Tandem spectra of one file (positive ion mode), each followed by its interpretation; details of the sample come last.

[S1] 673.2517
>50%: 150.091 [C9H12NO+] / 623.214 [C34H31N4O8+ loss of CH6O2]. 15-50%: 148.076 [C9H10NO+] / 593.202 [C30H31N3O10+•] / 605.201 [C31H31N3O10+•] / 655.238. 4-15%: 120.081 [C8H10N+] / 257.128 / 285.124 [C16H17N2O3+] / 448.154 / 458.131 / 476.146 [C25H22N3O7+] / 484.149 / 502.167 [C32H24NO5+] / 579.223 / 581.197 / 595.220 [C33H31N4O7+ loss of C2H6O3] / 641.216.
Ion C35H37N4O10+, likely [M+H]+ of C35H36N4O10; structure open. A better scan would help confirm this. Confidence 0.76. Elutes at 337 s.

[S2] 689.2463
>50%: 166.086 [C9H12NO2+] / 353.076. 15-50%: 138.091 [C8H12NO+] / 337.083 [C18H13N2O5+] / 371.087 / 385.104 [C19H17N2O7+] / 456.120 [C25H18N3O6+] / 457.125 [C22H21N2O9+] / 488.146 [C26H22N3O7+] / 532.173 [C28H26N3O8+]. 4-15%: 85.119 / 110.097 [C7H12N+] / 136.076 [C8H10NO+] / 337.753.
Ion C35H37N4O11+, likely [M+H]+ of C35H36N4O11; structure open. A better scan would help confirm this. Confidence 0.81. Elutes at 337 s.

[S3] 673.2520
>50%: 150.091 [C9H12NO+] / 623.214 [C34H31N4O8+ loss of CH6O2]. 15-50%: 148.076 [C9H10NO+] / 595.218 / 605.202 / 655.237. 4-15%: 120.081 [C8H10N+] / 257.129 [C15H17N2O2+] / 285.124 [C16H17N2O3+] / 436.751 / 456.155 [C26H22N3O5+] / 474.130 [C25H20N3O7+] / 476.145 [C25H22N3O7+] / 581.202 / 593.203 [C33H29N4O7+ loss of C2H8O3] / 598.568 / 638.218 / 641.224 [C34H33N4O9+ loss of CH4O].
Ion C35H37N4O10+, likely [M+H]+ of C35H36N4O10; structure open. A better scan would help confirm this. Confidence 0.78. Elutes at 338 s.

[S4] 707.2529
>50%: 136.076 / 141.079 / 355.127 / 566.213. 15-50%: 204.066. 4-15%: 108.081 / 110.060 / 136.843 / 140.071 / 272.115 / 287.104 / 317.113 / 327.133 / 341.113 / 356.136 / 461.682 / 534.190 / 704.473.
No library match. No confident formula. Fragments with one fitting formula: 140.071 C7H10NO2+, 136.076 C8H10NO+, 110.060 C6H8NO+, 108.081 C7H10N+. Commonly read as 136.076 (tyrosine immonium), though other structures fit. Elutes at 344 s.

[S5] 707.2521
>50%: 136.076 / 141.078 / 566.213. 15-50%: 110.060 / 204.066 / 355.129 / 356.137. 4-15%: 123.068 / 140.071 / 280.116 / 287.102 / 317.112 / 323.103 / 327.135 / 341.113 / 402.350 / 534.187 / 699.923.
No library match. No confident formula. Fragments with one fitting formula: 140.071 C7H10NO2+, 136.076 C8H10NO+, 110.060 C6H8NO+. Commonly read as 136.076 (tyrosine immonium), though other structures fit. Elutes at 344 s.

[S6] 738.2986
>50%: 163.039 [C9H7O3+]. 15-50%: 325.092 [C15H17O8+]. 4-15%: 69.898 / 71.050 [C4H7O+] / 85.029 [C4H5O2+] / 131.927 / 136.161 / 315.241 / 336.686 / 442.790 / 452.164.
Ion C35H48NO16+, likely [M+NH4]+ of C35H44O16; structure open. Confidence 0.89. Elutes at 364 s.

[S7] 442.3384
>50%: 59.050 [C3H7O+] / 117.091 [C6H13O2+]. 15-50%: 175.133 [C9H19O3+]. 4-15%: 57.034 [C3H5O+] / 115.075 [C6H11O2+] / 233.175 [C12H25O4+] / 336.685 / 425.310. <4%: 247.746.
Likely PPG (7), CC(O)COC(C)COC(C)COC(C)COC(C)COC(C)COC(C)CO (C21H44O8, [M+NH4]+). Confidence 0.86. Elutes at 366 s.
Ranked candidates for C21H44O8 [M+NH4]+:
86% PPG (7), CC(O)COC(C)COC(C)COC(C)COC(C)COC(C)COC(C)CO
3% CC(O)COCC(C)OCC(C)OCC(C)OCC(C)OCC(C)OCC(C)O
11% other

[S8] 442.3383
>50%: 59.050 [C3H7O+] / 117.091 [C6H13O2+]. 15-50%: 175.133 [C9H19O3+]. 4-15%: 57.034 [C3H5O+] / 115.076 [C6H11O2+] / 233.176 [C12H25O4+] / 336.696 / 425.312 [C21H45O8+ loss of NH3]. <4%: 99.081.
Likely PPG (7), CC(O)COC(C)COC(C)COC(C)COC(C)COC(C)COC(C)CO (C21H44O8, [M+NH4]+). Confidence 0.86. Elutes at 367 s.
Ranked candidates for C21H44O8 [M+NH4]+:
86% PPG (7), CC(O)COC(C)COC(C)COC(C)COC(C)COC(C)COC(C)CO
3% CC(O)COCC(C)OCC(C)OCC(C)OCC(C)OCC(C)OCC(C)O
11% other

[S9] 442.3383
>50%: 59.050 [C3H7O+] / 117.091 [C6H13O2+]. 15-50%: 175.133 [C9H19O3+]. 4-15%: 57.034 [C3H5O+] / 233.175 [C12H25O4+] / 425.311 [C21H45O8+ loss of NH3]. <4%: 336.687.
Likely PPG (7), CC(O)COC(C)COC(C)COC(C)COC(C)COC(C)COC(C)CO (C21H44O8, [M+NH4]+). Class: Organooxygen compounds. Confidence 0.86. Elutes at 367 s.
Ranked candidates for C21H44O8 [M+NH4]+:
86% PPG (7), CC(O)COC(C)COC(C)COC(C)COC(C)COC(C)COC(C)CO
3% CC(O)COCC(C)OCC(C)OCC(C)OCC(C)OCC(C)OCC(C)O
11% other

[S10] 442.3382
>50%: 59.050 [C3H7O+] / 117.091 [C6H13O2+]. 15-50%: 175.133 [C9H19O3+]. 4-15%: 57.034 [C3H5O+] / 233.175 [C12H25O4+] / 425.312 [C21H45O8+ loss of NH3]. <4%: 99.081 / 101.096 / 115.076.
Likely PPG (7), CC(O)COC(C)COC(C)COC(C)COC(C)COC(C)COC(C)CO (C21H44O8, [M+NH4]+). Class: Organooxygen compounds. Confidence 0.86. Elutes at 368 s.
Ranked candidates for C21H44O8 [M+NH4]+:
86% PPG (7), CC(O)COC(C)COC(C)COC(C)COC(C)COC(C)COC(C)CO
3% CC(O)COCC(C)OCC(C)OCC(C)OCC(C)OCC(C)OCC(C)O
11% other

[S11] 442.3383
>50%: 59.050 [C3H7O+] / 117.091 [C6H13O2+]. 15-50%: 175.133 [C9H19O3+]. 4-15%: 57.034 [C3H5O+] / 233.175 [C12H25O4+] / 425.309. <4%: 99.081 / 115.076.
Likely PPG (7), CC(O)COC(C)COC(C)COC(C)COC(C)COC(C)COC(C)CO (C21H44O8, [M+NH4]+). Class: Organooxygen compounds. Confidence 0.86. Elutes at 368 s.
Ranked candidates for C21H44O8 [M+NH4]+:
86% PPG (7), CC(O)COC(C)COC(C)COC(C)COC(C)COC(C)COC(C)CO
3% CC(O)COCC(C)OCC(C)OCC(C)OCC(C)OCC(C)OCC(C)O
11% other

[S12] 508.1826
>50%: 121.065 [C8H9O+]. 15-50%: 85.029 [C4H5O2+] / 127.039 [C6H7O3+] / 163.075 [C10H11O2+]. 4-15%: 97.029 [C5H5O2+] / 105.019 [C3H5O4+] / 109.029 [C6H5O2+] / 145.050 [C6H9O4+] / 159.029 [C6H7O5+] / 231.050 [C9H11O7+] / 336.697. <4%: 87.008 / 145.065.
Ion C24H30NO11+, likely [M+NH4]+ of C24H26O11; structure open. Confidence 0.83. Elutes at 369 s.

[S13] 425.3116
>50%: 59.050 [C3H7O+]. 15-50%: 117.091 [C6H13O2+]. 4-15%: 57.034 [C3H5O+] / 99.081 [C6H11O+] / 175.133 [C9H19O3+] / 336.684 / 336.722.
Likely PPG (7), CC(O)COC(C)COC(C)COC(C)COC(C)COC(C)COC(C)CO (C21H44O8, [M+H]+). Class: Organooxygen compounds. Confidence 0.89. Elutes at 369 s.
Ranked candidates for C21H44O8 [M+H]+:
89% PPG (7), CC(O)COC(C)COC(C)COC(C)COC(C)COC(C)COC(C)CO
11% other

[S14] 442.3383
>50%: 59.050 [C3H7O+] / 117.091 [C6H13O2+]. 15-50%: 175.133 [C9H19O3+]. 4-15%: 57.034 [C3H5O+] / 233.174 / 425.312 [C21H45O8+ loss of NH3]. <4%: 99.081 / 115.076.
Likely PPG (7), CC(O)COC(C)COC(C)COC(C)COC(C)COC(C)COC(C)CO (C21H44O8, [M+NH4]+). Confidence 0.86. Elutes at 369 s.
Ranked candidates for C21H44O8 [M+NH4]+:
86% PPG (7), CC(O)COC(C)COC(C)COC(C)COC(C)COC(C)COC(C)CO
3% CC(O)COCC(C)OCC(C)OCC(C)OCC(C)OCC(C)OCC(C)O
11% other

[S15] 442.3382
>50%: 59.050 [C3H7O+] / 117.091 [C6H13O2+]. 15-50%: 175.133 [C9H19O3+]. 4-15%: 57.034 [C3H5O+] / 233.175 [C12H25O4+] / 425.312 [C21H45O8+ loss of NH3]. <4%: 99.081 / 115.076.
Likely PPG (7), CC(O)COC(C)COC(C)COC(C)COC(C)COC(C)COC(C)CO (C21H44O8, [M+NH4]+). Confidence 0.86. Elutes at 370 s.
Ranked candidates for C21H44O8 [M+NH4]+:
86% PPG (7), CC(O)COC(C)COC(C)COC(C)COC(C)COC(C)COC(C)CO
3% CC(O)COCC(C)OCC(C)OCC(C)OCC(C)OCC(C)OCC(C)O
11% other

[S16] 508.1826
>50%: 121.065 [C8H9O+]. 15-50%: 85.029 [C4H5O2+] / 105.019 [C3H5O4+] / 127.039 [C6H7O3+] / 145.049 [C6H9O4+] / 163.075 [C10H11O2+]. 4-15%: 69.034 [C4H5O+] / 87.008 [C3H3O3+] / 97.029 [C5H5O2+] / 109.029 [C6H5O2+] / 159.029 [C6H7O5+] / 187.075 [C12H11O2+] / 196.049 / 213.040 [C9H9O6+] / 231.051 [C9H11O7+] / 336.669 / 336.705 / 336.776.
Ion C24H30NO11+, likely [M+NH4]+ of C24H26O11; structure open. Confidence 0.82. Elutes at 370 s.

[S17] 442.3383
>50%: 59.050 [C3H7O+] / 117.091 [C6H13O2+]. 15-50%: 175.133 [C9H19O3+]. 4-15%: 57.034 [C3H5O+] / 115.076 [C6H11O2+] / 233.175 [C12H25O4+] / 425.310 [C21H45O8+ loss of NH3].
Likely PPG (7), CC(O)COC(C)COC(C)COC(C)COC(C)COC(C)COC(C)CO (C21H44O8, [M+NH4]+). Confidence 0.86. Elutes at 371 s.
Ranked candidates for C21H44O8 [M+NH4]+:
86% PPG (7), CC(O)COC(C)COC(C)COC(C)COC(C)COC(C)COC(C)CO
3% CC(O)COCC(C)OCC(C)OCC(C)OCC(C)OCC(C)OCC(C)O
11% other

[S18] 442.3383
>50%: 59.050 [C3H7O+] / 117.091 [C6H13O2+]. 15-50%: 175.133 [C9H19O3+]. 4-15%: 57.034 [C3H5O+] / 115.075 [C6H11O2+] / 233.175 [C12H25O4+] / 425.310. <4%: 101.097.
Likely PPG (7), CC(O)COC(C)COC(C)COC(C)COC(C)COC(C)COC(C)CO (C21H44O8, [M+NH4]+). Class: Organooxygen compounds. Confidence 0.86. Elutes at 372 s.
Ranked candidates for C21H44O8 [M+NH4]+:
86% PPG (7), CC(O)COC(C)COC(C)COC(C)COC(C)COC(C)COC(C)CO
3% CC(O)COCC(C)OCC(C)OCC(C)OCC(C)OCC(C)OCC(C)O
11% other

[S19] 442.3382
>50%: 59.050 [C3H7O+] / 117.091 [C6H13O2+]. 15-50%: 175.133 [C9H19O3+]. 4-15%: 57.034 [C3H5O+] / 233.175 [C12H25O4+] / 425.311 [C21H45O8+ loss of NH3]. <4%: 99.081 / 101.096 / 115.076.
Likely PPG (7), CC(O)COC(C)COC(C)COC(C)COC(C)COC(C)COC(C)CO (C21H44O8, [M+NH4]+). Confidence 0.86. Elutes at 373 s.
Ranked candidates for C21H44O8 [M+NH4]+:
86% PPG (7), CC(O)COC(C)COC(C)COC(C)COC(C)COC(C)COC(C)CO
3% CC(O)COCC(C)OCC(C)OCC(C)OCC(C)OCC(C)OCC(C)O
11% other

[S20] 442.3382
>50%: 59.050 [C3H7O+] / 117.091 [C6H13O2+]. 15-50%: 175.133 [C9H19O3+]. 4-15%: 57.034 [C3H5O+] / 99.081 [C6H11O+] / 115.076 [C6H11O2+] / 233.175 [C12H25O4+] / 425.311 [C21H45O8+ loss of NH3].
Likely PPG (7), CC(O)COC(C)COC(C)COC(C)COC(C)COC(C)COC(C)CO (C21H44O8, [M+NH4]+). Confidence 0.86. Elutes at 373 s.
Ranked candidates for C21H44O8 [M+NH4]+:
86% PPG (7), CC(O)COC(C)COC(C)COC(C)COC(C)COC(C)COC(C)CO
3% CC(O)COCC(C)OCC(C)OCC(C)OCC(C)OCC(C)OCC(C)O
11% other

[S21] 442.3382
>50%: 59.050 [C3H7O+] / 117.091 [C6H13O2+]. 15-50%: 175.133 [C9H19O3+]. 4-15%: 57.034 [C3H5O+] / 115.076 [C6H11O2+] / 233.175 [C12H25O4+] / 425.313 [C21H45O8+ loss of NH3]. <4%: 101.096 / 336.689.
Likely PPG (7), CC(O)COC(C)COC(C)COC(C)COC(C)COC(C)COC(C)CO (C21H44O8, [M+NH4]+). Confidence 0.86. Elutes at 374 s.
Ranked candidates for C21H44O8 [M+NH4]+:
86% PPG (7), CC(O)COC(C)COC(C)COC(C)COC(C)COC(C)COC(C)CO
3% CC(O)COCC(C)OCC(C)OCC(C)OCC(C)OCC(C)OCC(C)O
11% other

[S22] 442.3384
>50%: 59.050 [C3H7O+] / 117.091 [C6H13O2+]. 15-50%: 175.133 [C9H19O3+]. 4-15%: 57.034 [C3H5O+] / 115.076 [C6H11O2+] / 233.174 [C12H25O4+] / 336.668 / 425.310. <4%: 101.096.
Likely PPG (7), CC(O)COC(C)COC(C)COC(C)COC(C)COC(C)COC(C)CO (C21H44O8, [M+NH4]+). Confidence 0.86. Elutes at 375 s.
Ranked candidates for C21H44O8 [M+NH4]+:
86% PPG (7), CC(O)COC(C)COC(C)COC(C)COC(C)COC(C)COC(C)CO
3% CC(O)COCC(C)OCC(C)OCC(C)OCC(C)OCC(C)OCC(C)O
11% other

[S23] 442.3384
>50%: 59.050 [C3H7O+]. 15-50%: 117.091 [C6H13O2+] / 175.133 [C9H19O3+]. 4-15%: 57.034 [C3H5O+] / 115.075 [C6H11O2+] / 233.174 [C12H25O4+] / 336.662. <4%: 99.081 / 327.405 / 380.046.
Likely PPG (7), CC(O)COC(C)COC(C)COC(C)COC(C)COC(C)COC(C)CO (C21H44O8, [M+NH4]+). Confidence 0.85. Elutes at 375 s.
Ranked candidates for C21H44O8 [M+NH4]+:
85% PPG (7), CC(O)COC(C)COC(C)COC(C)COC(C)COC(C)COC(C)CO
3% CC(O)COCC(C)OCC(C)OCC(C)OCC(C)OCC(C)OCC(C)O
12% other

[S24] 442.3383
>50%: 59.050 [C3H7O+] / 117.091 [C6H13O2+]. 15-50%: 175.133 [C9H19O3+]. 4-15%: 57.035 [C3H5O+] / 99.081 [C6H11O+] / 183.849 / 214.795 / 215.049 / 233.174 [C12H25O4+] / 336.656 / 336.693 / 398.314 / 425.313. <4%: 63.937.
Likely PPG (7), CC(O)COC(C)COC(C)COC(C)COC(C)COC(C)COC(C)CO (C21H44O8, [M+NH4]+). Confidence 0.84. Elutes at 376 s.
Ranked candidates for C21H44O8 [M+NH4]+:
84% PPG (7), CC(O)COC(C)COC(C)COC(C)COC(C)COC(C)COC(C)CO
3% CC(O)COCC(C)OCC(C)OCC(C)OCC(C)OCC(C)OCC(C)O
13% other

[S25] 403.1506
>50%: 343.129 [C18H19N2O5+ loss of C2H4O2]. 15-50%: 315.134 [C17H19N2O4+ loss of C3H4O3]. 4-15%: 136.076 [C8H10NO+] / 403.150 [precursor].
Ion C20H23N2O7+, likely [M+H]+ of C20H22N2O7; structure open. Confidence 0.77. Elutes at 386 s.

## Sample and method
Source: Acanthus mollis
Instrument: Orbitrap Fusion
Setting: botanical garden, adult live plants
Material: leaf
Data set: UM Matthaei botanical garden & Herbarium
